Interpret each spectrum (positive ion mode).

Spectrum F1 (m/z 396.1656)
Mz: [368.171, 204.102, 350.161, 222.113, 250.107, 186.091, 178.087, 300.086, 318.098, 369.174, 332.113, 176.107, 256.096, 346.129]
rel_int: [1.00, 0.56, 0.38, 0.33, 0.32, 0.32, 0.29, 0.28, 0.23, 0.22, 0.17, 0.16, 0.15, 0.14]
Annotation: C19H26NO8+; most likely C19H25NO8 as [M+H]+. No structure assigned. Retention 2.4 min.
Annotated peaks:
368.171 = C18H26NO7+ (loss of CO)
350.161 = C18H24NO6+ (loss of CH2O2)
346.129 = C18H20NO6+ (loss of CH6O2)
332.113 = C17H18NO6+ (loss of C2H8O2)
318.098 = C16H16NO6+ (loss of C3H10O2)
300.086 = C16H14NO5+ (loss of C3H12O3)
250.107 = C13H16NO4+
222.113 = C12H16NO3+
204.102 = C12H14NO2+
186.091 = C12H12NO+
178.087 = C10H12NO2+
176.107 = C11H14NO+

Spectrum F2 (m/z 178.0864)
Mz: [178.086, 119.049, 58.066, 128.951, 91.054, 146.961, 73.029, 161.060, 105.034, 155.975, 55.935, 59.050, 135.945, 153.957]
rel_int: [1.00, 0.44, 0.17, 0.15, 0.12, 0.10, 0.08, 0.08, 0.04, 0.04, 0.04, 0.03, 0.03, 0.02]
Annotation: C10H12NO2+; most likely C10H11NO2 as [M+H]+. No structure assigned. Retention 2.4 min.
Ranked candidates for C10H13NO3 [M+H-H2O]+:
10% N-Acetyldopamine, CC(=O)NCCc1ccc(O)c(O)c1
90% none of these
Annotated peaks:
178.086 = C10H12NO2+ (precursor)
161.060 = C10H9O2+ (loss of NH3)
119.049 = C8H7O+ (loss of C2H5NO)
105.034 = C7H5O+ (loss of C3H7NO)
91.054 = C7H7+ (loss of C3H5NO2)
73.029 = C3H5O2+
59.050 = C3H7O+
58.066 = C3H8N+

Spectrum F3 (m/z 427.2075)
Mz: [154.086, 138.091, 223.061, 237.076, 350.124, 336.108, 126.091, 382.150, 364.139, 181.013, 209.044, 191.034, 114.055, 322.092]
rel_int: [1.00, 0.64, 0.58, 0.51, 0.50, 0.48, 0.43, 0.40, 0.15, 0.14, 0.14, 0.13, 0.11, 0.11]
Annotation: Precursor loses C2H7N to 382.150. Small ions: 154.086 C8H12NO2+, 126.091 C7H12NO+, 114.055 C5H8NO2+. Formula candidates: C20H31N2O8+ (79% of fragment height). Retention 2.4 min.

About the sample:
Organism: Leptospira
Mass spectrometer: Q Exactive
Preparation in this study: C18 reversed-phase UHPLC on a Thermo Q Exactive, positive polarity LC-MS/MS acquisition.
Run type: standard
Method: C18 RP-UHPLC Q Exactive positive mode
Material: standard mix
